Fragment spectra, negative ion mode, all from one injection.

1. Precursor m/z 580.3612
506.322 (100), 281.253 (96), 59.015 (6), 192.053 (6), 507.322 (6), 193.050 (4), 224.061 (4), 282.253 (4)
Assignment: Tentatively the lipid LPC 18:1 (C26H52NO7P, [M+CH3COO]-). It comes off at 2.3 min.
Annotated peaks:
  506.322 C25H49NO7P- loss of C3H6O2
  59.015 C2H3O2-

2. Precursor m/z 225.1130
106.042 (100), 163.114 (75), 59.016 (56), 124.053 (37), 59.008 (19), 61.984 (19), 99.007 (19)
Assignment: C12H17O4-; most likely C12H18O4 as [M-H]-. No structure assigned. It comes off at 2.3 min.
Annotated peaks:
  163.114 C11H15O- loss of CH2O3

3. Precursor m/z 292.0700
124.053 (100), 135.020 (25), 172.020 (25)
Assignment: Ion formula probably C10H15ClN3O5-. Another ion of the same compound would help confirm this. It comes off at 2.3 min.
Annotated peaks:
  124.053 C4H11ClNO- loss of C6H4N2O4

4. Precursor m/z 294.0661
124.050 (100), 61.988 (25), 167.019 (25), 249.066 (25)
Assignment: Ion formula probably C13H13ClN3O3-. It comes off at 2.3 min.
Annotated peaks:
  124.050 C5H6N3O- loss of C8H7ClO2

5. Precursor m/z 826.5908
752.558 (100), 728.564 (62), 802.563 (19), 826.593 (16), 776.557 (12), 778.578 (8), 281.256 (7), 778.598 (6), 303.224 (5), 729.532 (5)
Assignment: Ion formula probably C46H83NO9P-. What was isolated is the M+2 isotope of that ion. It comes off at 2.3 min.

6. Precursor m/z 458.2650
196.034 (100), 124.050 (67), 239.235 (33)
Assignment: Probably LPE O-16:1, C21H44NO6P, as [M+Na-2H]-. Another ion of the same compound would help confirm this. It comes off at 2.3 min.
Annotated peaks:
  196.034 C3H12NNaO5P-

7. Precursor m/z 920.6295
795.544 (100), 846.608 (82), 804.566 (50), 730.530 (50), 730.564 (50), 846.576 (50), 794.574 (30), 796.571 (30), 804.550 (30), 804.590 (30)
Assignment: Tentatively the lipid Hex2Cer 34:1;O2 (C46H87NO13, [M+CH3COO]-). It comes off at 2.4 min.
Annotated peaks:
  804.590 C43H82NO12- loss of C5H8O3
  804.550 C42H78NO13- loss of C6H12O2
  795.544 C41H79O14- loss of C7H11NO
  794.574 C45H80NO10- loss of C3H10O5
  730.530 C36H76NO13- loss of C12H14O2

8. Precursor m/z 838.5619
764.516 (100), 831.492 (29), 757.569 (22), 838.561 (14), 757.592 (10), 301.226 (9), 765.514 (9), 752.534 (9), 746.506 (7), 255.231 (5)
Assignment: Ion formula probably C46H81NO10P-. Some main peaks are unassigned, so the spectrum may be mixed. It comes off at 2.4 min.

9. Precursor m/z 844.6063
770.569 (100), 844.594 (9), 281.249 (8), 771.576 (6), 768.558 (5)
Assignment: Probably PC 36:2, C44H84NO8P, as [M+CH3COO]-. It comes off at 2.4 min.
Annotated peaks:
  770.569 C43H81NO8P- loss of C3H6O2
  281.249 C18H33O2-

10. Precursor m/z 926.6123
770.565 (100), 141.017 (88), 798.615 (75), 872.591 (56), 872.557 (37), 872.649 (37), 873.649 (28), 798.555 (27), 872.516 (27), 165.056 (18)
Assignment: Ion formula probably C50H89NO12P-. Another ion of the same compound would help confirm this. It comes off at 2.4 min.

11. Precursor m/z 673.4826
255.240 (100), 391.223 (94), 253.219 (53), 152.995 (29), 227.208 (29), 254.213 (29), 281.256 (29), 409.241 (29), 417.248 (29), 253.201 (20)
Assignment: Ion formula C37H70O8P-; adduct and structure open. It comes off at 2.4 min.

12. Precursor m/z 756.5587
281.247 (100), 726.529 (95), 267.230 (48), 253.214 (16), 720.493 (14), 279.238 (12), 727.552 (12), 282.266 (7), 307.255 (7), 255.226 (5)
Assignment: Ion formula probably C42H79NO8P-. It comes off at 2.4 min.
Annotated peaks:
  281.247 C18H33O2-
  267.230 C17H31O2-

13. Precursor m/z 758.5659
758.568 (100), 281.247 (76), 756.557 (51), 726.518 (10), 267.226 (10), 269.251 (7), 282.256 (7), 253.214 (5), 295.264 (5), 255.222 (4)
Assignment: Tentatively the lipid PC 34:1 (C42H82NO8P, [M-H]-). This scan alone may not settle the call. It comes off at 2.4 min.
Annotated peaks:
  758.568 C42H81NO8P- (precursor)
  295.264 C19H35O2-
  281.247 C18H33O2-

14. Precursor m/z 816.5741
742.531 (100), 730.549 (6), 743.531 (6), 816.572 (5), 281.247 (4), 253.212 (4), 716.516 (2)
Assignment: Ion formula probably C44H83NO10P-. This scan alone may not settle the call. Some main peaks are unassigned, so the spectrum may be mixed. It comes off at 2.4 min.

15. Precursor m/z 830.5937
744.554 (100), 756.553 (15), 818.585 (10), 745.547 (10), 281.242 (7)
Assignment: Ion formula probably C45H85NO10P-. It comes off at 2.4 min.
Annotated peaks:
  756.553 C42H79NO8P- loss of C3H6O2
  744.554 C41H79NO8P- loss of C4H6O2

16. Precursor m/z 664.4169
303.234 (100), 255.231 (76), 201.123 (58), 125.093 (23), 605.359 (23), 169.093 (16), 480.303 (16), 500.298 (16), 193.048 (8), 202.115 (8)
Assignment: Tentatively the lipid PC 25:1;O2 (C33H64NO10P, [M-H]-). This scan alone may not settle the call. It comes off at 2.4 min.
Annotated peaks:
  500.298 C22H47NO9P- loss of C11H16O
  303.234 C20H31O2-
  255.231 C16H31O2-

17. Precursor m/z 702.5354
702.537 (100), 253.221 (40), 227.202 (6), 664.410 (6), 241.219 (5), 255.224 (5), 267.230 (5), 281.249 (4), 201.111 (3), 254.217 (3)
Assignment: Ion formula probably C39H75NO7P-. What was isolated is the M+2 isotope of that ion. It comes off at 2.4 min.

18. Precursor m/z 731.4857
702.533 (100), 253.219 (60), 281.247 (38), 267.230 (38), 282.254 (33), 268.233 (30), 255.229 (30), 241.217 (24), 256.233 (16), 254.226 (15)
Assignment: Ion formula probably C39H72O10P-. Class: Glycerophospholipids. It comes off at 2.4 min.
Annotated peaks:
  281.247 C18H33O2-
  267.230 C17H31O2-
  253.219 C16H29O2-
  241.217 C15H29O2-

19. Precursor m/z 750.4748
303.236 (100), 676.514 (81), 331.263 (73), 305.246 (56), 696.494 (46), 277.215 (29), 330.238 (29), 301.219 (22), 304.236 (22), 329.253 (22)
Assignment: Ion formula probably C41H69NO9P-. It comes off at 2.4 min.

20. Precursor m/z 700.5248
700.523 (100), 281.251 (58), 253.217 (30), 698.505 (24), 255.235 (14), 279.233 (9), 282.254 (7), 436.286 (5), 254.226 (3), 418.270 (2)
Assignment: Ion formula C39H75NO7P-; adduct and structure open. This scan alone may not settle the call. It comes off at 2.4 min.

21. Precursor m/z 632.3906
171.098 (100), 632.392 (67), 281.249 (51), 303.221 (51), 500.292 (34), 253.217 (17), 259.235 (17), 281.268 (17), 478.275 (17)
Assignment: Ion formula C32H59NO9P-; adduct and structure open. This scan alone may not settle the call. It comes off at 2.5 min.
Annotated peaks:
  632.392 C32H59NO9P- (precursor)
  500.292 C29H43NO4P- loss of C3H16O5
  281.249 C18H33O2-
  253.217 C16H29O2-

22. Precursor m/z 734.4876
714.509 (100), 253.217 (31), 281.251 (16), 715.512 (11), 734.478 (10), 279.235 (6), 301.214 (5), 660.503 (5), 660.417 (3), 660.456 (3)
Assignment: Ion formula probably C39H74ClNO7P-. Another ion of the same compound would help confirm this. Some main peaks are unassigned, so the spectrum may be mixed. It comes off at 2.5 min.

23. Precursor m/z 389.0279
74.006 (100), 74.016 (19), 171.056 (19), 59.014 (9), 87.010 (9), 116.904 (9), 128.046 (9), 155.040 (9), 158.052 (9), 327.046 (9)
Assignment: Small ions: 87.010 C3H3O3-, 59.014 C2H3O2-. The spectrum may be mixed. It comes off at 2.6 min.

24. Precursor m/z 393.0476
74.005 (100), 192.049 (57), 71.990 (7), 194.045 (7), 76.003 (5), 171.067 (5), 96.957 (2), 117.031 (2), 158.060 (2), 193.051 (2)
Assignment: Candidate ion formulas, none certain: C11H14N4O10P- 0.13. It comes off at 2.6 min.

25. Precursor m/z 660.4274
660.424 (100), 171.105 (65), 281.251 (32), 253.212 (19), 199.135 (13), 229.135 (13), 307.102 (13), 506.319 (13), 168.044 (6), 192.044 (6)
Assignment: Ion formula probably C34H63NO9P-. It comes off at 2.6 min.
Annotated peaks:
  660.424 C34H63NO9P- (precursor)
  199.135 C11H19O3-

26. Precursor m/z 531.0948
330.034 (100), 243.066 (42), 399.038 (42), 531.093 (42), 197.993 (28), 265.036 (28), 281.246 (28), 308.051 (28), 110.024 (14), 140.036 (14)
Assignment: Candidate ion formulas, none certain: C20H23N2O13S- 0.10. It comes off at 2.6 min.

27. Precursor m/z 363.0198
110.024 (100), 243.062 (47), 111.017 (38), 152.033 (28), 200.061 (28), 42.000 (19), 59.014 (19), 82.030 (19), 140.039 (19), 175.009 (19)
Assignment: Small ions: 82.030 C4H4NO-, 59.014 C2H3O2-. It comes off at 2.7 min.

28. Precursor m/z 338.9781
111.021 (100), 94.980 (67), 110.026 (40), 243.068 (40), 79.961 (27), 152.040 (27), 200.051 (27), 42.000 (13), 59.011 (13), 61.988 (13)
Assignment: Small ions: 110.026 C5H4NO2-. The spectrum may be mixed. It comes off at 2.7 min.

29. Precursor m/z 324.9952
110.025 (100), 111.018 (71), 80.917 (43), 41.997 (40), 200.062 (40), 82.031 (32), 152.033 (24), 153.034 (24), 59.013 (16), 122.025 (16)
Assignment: Small ions: 110.025 C5H4NO2-, 59.013 C2H3O2-. The spectrum may be mixed. It comes off at 2.7 min.

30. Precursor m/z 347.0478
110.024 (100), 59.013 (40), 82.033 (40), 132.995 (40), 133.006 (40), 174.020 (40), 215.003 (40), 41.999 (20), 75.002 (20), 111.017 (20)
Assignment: Mass differences fit C5H8O4 to 215.003. Small ions: 59.013 C2H3O2-. It comes off at 2.7 min.

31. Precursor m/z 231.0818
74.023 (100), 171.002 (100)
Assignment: C9H15N2O3S-; most likely C9H16N2O3S as [M-H]-. No structure assigned. Class: Carboxylic acids and derivatives. This scan alone may not settle the call. The spectrum may be mixed. It comes off at 2.7 min.
Ranked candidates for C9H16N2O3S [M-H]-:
  0.07 CCCC1NC(C(=O)NCC(=O)O)CS1 (in silico)
  0.04 CC(C)C1NC(C(=O)NCC(=O)O)CS1 (in silico)
  0.03 CC1NC(C(=O)NCC(=O)O)C(C)(C)S1 (in silico)
  0.86 other
Annotated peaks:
  74.023 C2H4NO2- loss of C7H11NOS

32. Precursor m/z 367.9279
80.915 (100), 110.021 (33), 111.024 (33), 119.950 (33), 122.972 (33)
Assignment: Likely inorganic or metal-containing ion. It comes off at 2.7 min.

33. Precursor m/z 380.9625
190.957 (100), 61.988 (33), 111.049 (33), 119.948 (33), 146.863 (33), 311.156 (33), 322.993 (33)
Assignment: Likely inorganic or metal-containing ion. The spectrum may be mixed. It comes off at 2.7 min.

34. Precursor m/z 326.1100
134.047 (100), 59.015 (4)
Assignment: [M+CH3COO]- of C10H13N5O4, probably Adenosine, Nc1ncnc2c1ncn2C1OC(CO)C(O)C1O. Class: Purine nucleosides. It comes off at 2.7 min.
Ranked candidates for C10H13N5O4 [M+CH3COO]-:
  0.72 Adenosine, Nc1ncnc2c1ncn2C1OC(CO)C(O)C1O
  0.28 other

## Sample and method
Source: Homo sapiens
Mass spectrometer: ABI Sciex 6600 TripleTOF
Genotype: circLARP2 knockout
Strain: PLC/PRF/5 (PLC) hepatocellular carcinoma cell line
Material: Cultured cells
Sample: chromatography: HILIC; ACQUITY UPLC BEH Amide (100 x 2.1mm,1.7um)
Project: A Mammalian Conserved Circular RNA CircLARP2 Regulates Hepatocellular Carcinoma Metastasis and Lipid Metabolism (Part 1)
